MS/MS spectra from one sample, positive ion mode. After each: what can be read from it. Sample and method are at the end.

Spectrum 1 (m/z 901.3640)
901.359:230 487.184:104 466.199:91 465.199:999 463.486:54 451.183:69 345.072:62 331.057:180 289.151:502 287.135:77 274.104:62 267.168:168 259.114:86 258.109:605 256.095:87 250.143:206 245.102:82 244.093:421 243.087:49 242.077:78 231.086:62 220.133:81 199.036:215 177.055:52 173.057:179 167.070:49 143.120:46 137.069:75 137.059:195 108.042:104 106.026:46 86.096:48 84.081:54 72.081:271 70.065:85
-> Fragments with one fitting formula: 84.081 C5H10N+, 72.081 C4H10N+, 70.065 C4H8N+. Elutes at 210 s.

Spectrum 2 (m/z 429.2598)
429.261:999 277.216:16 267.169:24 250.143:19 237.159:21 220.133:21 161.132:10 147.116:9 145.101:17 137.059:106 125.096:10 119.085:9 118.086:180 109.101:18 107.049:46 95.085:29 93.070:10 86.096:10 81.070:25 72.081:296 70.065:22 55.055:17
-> The ion is C24H38NaO5+. This ion alone may not settle the call. Elutes at 215 s.

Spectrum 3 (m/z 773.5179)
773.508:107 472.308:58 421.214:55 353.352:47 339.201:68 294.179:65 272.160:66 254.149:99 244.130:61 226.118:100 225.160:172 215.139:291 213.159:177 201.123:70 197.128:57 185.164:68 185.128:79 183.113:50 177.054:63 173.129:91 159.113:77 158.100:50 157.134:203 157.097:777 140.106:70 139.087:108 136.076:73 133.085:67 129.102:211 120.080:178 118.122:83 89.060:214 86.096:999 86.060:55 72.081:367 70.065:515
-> Fragments with one fitting formula: 157.134 C8H17N2O+, 157.097 C7H13N2O2+, 139.087 C7H11N2O+, 136.076 C8H10NO+, 120.080 C8H10N+, 118.122 C6H16NO+, 89.060 C4H9O2+, 86.096 C5H12N+, 86.060 C4H8NO+, 72.081 C4H10N+, 70.065 C4H8N+. Possible markers: 120.080 (phenylalanine immonium), 89.060 (polyethylene glycol unit), 86.096 (leucine or isoleucine immonium). Elutes at 195 s.

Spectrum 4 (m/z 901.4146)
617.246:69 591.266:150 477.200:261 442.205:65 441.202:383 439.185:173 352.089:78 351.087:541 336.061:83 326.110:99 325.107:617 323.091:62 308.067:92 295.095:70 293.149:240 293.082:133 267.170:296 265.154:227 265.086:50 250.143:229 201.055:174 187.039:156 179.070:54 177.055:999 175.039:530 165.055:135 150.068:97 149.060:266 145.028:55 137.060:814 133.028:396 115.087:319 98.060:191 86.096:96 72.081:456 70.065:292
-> Fragments with one fitting formula: 115.087 C5H11N2O+, 86.096 C5H12N+, 72.081 C4H10N+, 70.065 C4H8N+. Possible markers: 70.065 (proline immonium). Elutes at 200 s.

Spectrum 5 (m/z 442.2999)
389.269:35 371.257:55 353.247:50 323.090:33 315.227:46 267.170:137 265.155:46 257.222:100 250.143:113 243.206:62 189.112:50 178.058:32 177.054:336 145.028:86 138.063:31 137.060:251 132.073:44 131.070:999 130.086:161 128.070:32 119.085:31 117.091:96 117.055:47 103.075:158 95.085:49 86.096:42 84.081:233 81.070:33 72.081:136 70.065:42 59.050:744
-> Ion formula probably C20H44NO9+. Confidence 0.50. Elutes at 205 s.
Peak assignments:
59.050 = C3H7O+
95.085 = C7H11+
103.075 = C5H11O2+
117.055 = C5H9O3+
117.091 = C6H13O2+
131.070 = C6H11O3+
137.060 = C8H9O2+
145.028 = C9H5O2+
177.054 = C10H9O3+
189.112 = C9H17O4+

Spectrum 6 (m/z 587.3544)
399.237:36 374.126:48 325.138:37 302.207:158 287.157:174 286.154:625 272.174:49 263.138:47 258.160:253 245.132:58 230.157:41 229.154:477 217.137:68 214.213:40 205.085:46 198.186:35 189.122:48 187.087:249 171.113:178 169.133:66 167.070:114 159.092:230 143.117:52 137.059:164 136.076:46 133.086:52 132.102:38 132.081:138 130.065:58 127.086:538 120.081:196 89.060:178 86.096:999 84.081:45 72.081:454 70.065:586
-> Ion formula probably C30H47N6O6+. This ion alone may not settle the call. Confidence 0.83. Elutes at 188 s.
Peak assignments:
70.065 = C4H8N+
72.081 = C4H10N+
84.081 = C5H10N+
86.096 = C5H12N+
120.081 = C8H10N+
127.086 = C6H11N2O+
130.065 = C9H8N+
132.081 = C9H10N+
136.076 = C8H10NO+
137.059 = C8H9O2+
143.117 = C7H15N2O+
159.092 = C10H11N2+
167.070 = C9H11O3+
169.133 = C9H17N2O+
171.113 = C8H15N2O2+
187.087 = C11H11N2O+
205.085 = C12H13O3+
229.154 = C11H21N2O3+
245.132 = C19H17+
258.160 = C15H20N3O+
263.138 = C14H19N2O3+
286.154 = C16H20N3O2+
302.207 = C14H28N3O4+

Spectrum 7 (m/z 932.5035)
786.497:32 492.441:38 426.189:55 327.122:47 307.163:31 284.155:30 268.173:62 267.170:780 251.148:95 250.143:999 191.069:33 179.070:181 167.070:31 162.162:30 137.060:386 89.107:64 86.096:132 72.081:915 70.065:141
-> Fragments with one fitting formula: 89.107 C4H13N2+, 86.096 C5H12N+, 72.081 C4H10N+, 70.065 C4H8N+. Elutes at 212 s.

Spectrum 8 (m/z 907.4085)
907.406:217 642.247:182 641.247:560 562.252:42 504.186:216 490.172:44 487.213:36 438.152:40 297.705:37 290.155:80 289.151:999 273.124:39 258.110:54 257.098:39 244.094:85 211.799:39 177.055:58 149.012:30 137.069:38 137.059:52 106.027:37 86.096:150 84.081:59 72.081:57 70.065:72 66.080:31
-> Fragments with one fitting formula: 86.096 C5H12N+, 84.081 C5H10N+, 72.081 C4H10N+, 70.065 C4H8N+. Possible markers: 86.096 (leucine or isoleucine immonium). Elutes at 215 s.

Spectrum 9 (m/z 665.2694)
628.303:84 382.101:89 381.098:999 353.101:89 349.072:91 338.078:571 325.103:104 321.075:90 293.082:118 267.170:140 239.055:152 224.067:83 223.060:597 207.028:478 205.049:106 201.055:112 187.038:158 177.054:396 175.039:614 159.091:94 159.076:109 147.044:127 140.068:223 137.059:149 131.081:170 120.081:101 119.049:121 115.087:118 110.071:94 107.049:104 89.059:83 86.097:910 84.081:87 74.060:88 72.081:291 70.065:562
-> Fragments with one fitting formula: 159.091 C10H11N2+, 159.076 C6H11N2O3+, 131.081 C5H11N2O2+, 120.081 C8H10N+, 115.087 C5H11N2O+, 89.059 C4H9O2+, 86.097 C5H12N+, 84.081 C5H10N+, 74.060 C3H8NO+, 72.081 C4H10N+, 70.065 C4H8N+. Possible markers: 86.097 (leucine or isoleucine immonium), 70.065 (proline immonium). Elutes at 206 s.

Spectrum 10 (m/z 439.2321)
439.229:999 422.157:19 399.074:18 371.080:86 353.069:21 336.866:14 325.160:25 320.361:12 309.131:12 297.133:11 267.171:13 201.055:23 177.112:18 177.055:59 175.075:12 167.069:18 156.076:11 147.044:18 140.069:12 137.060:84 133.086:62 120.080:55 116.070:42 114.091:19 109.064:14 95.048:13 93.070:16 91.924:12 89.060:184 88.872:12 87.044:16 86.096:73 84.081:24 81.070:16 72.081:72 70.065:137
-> Likely formula C22H32N4O4 ([M+Na]+, ion C22H32N4NaO4+). This ion alone may not settle the call. Confidence 0.78. Elutes at 180 s.
Peak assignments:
70.065 = C4H8N+
72.081 = C4H10N+
81.070 = C6H9+
84.081 = C5H10N+
86.096 = C5H12N+
87.044 = C4H7O2+
93.070 = C7H9+
95.048 = C6H7O+
109.064 = C7H9O+
114.091 = C6H12NO+
116.070 = C5H10NO2+
120.080 = C8H10N+
137.060 = C8H9O2+
147.044 = C9H7O2+
175.075 = C11H11O2+
177.055 = C10H9O3+
201.055 = C12H9O3+
309.131 = C15H18N4NaO2+
439.229 = C22H32N4NaO4+ precursor

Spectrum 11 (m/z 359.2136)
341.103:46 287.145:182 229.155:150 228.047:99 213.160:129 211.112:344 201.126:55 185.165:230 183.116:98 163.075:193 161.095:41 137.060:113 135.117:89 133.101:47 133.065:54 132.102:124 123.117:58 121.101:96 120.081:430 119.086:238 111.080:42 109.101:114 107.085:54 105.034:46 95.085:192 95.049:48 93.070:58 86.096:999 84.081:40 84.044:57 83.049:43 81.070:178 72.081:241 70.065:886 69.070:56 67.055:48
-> Fragments with one fitting formula: 135.117 C10H15+, 123.117 C9H15+, 121.101 C9H13+, 120.081 C8H10N+, 119.086 C9H11+, 109.101 C8H13+, 107.085 C8H11+, 95.085 C7H11+, 93.070 C7H9+, 86.096 C5H12N+, 84.044 C4H6NO+, 81.070 C6H9+, 72.081 C4H10N+, 70.065 C4H8N+, 69.070 C5H9+. Possible markers: 120.081 (phenylalanine immonium), 86.096 (leucine or isoleucine immonium), 70.065 (proline immonium). Elutes at 187 s.

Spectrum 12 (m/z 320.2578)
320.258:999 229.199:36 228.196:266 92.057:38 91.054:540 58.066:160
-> Likely formula C20H34NO2 ([M]+, ion C20H34NO2+). Confidence 0.83. Elutes at 209 s.
Peak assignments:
58.066 = C3H8N+
91.054 = C7H7+
228.196 = C13H26NO2+ (loss of C7H8)
320.258 = C20H34NO2+ precursor
Chance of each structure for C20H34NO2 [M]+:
C[N+](C)(CCCCCCCCCCC(=O)O)Cc1ccccc1 (in silico) (0.16)
COC(=O)CCCCCCCCC[N+](C)(C)Cc1ccccc1 (in silico) (0.03)
not listed (0.81)

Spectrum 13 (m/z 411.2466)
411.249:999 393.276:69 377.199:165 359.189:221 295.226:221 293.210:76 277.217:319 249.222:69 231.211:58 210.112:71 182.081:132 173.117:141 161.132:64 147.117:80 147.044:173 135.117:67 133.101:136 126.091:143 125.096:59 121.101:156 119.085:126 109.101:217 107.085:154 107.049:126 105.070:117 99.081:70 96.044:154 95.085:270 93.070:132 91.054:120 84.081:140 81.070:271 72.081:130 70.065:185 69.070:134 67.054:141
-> Fragments with one fitting formula: 161.132 C12H17+, 147.117 C11H15+, 135.117 C10H15+, 133.101 C10H13+, 121.101 C9H13+, 119.085 C9H11+, 109.101 C8H13+, 107.085 C8H11+, 105.070 C8H9+, 99.081 C6H11O+, 95.085 C7H11+, 93.070 C7H9+, 91.054 C7H7+, 84.081 C5H10N+, 81.070 C6H9+, 72.081 C4H10N+, 70.065 C4H8N+, 69.070 C5H9+, 67.054 C5H7+. Possible markers: 91.054 (benzyl or tropylium), 84.081 (lysine or pipecolate immonium), 70.065 (proline immonium). Elutes at 221 s.

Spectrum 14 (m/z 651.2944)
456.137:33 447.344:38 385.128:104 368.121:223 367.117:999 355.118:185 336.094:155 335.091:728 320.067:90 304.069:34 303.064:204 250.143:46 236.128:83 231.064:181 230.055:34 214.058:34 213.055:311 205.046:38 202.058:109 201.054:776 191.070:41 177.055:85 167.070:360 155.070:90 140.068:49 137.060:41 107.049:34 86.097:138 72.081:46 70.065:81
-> Ion formula probably C35H43N2O10+. Confidence 0.76. Elutes at 203 s.
Peak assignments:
70.065 = C4H8N+
72.081 = C4H10N+
86.097 = C5H12N+
137.060 = C8H9O2+
155.070 = C8H11O3+
167.070 = C9H11O3+
177.055 = C10H9O3+
191.070 = C11H11O3+
201.054 = C12H9O3+
213.055 = C13H9O3+
231.064 = C13H11O4+
236.128 = C13H18NO3+
250.143 = C14H20NO3+
303.064 = C19H11O4+
335.091 = C20H15O5+
355.118 = C20H19O6+
367.117 = C21H19O6+
385.128 = C21H21O7+

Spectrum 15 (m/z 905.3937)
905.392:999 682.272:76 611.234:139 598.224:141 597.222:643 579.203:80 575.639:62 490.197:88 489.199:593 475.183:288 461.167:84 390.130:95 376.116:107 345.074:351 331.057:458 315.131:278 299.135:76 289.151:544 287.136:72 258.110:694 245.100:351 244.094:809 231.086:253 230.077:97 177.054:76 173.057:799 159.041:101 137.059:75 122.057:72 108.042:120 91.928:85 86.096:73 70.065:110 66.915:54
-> Fragments with one fitting formula: 86.096 C5H12N+, 70.065 C4H8N+. Elutes at 201 s.

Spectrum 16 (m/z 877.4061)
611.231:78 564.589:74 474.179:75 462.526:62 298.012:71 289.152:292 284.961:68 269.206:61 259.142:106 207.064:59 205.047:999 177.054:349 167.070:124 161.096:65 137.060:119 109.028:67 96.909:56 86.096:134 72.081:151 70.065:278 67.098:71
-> Fragments with one fitting formula: 86.096 C5H12N+, 72.081 C4H10N+, 70.065 C4H8N+. Possible markers: 70.065 (proline immonium). Elutes at 214 s.

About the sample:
Source: Mus musculus
Mass spectrometer: Q Exactive
Study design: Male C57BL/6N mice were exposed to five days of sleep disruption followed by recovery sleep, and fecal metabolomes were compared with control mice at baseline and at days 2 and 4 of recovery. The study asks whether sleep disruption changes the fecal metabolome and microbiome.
Method: C18 UHPLC, Q Exactive, positive mode
Strain: C57BL/6N
Material: feces
Study: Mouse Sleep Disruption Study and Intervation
Keywords: Sleep Disruption
Repository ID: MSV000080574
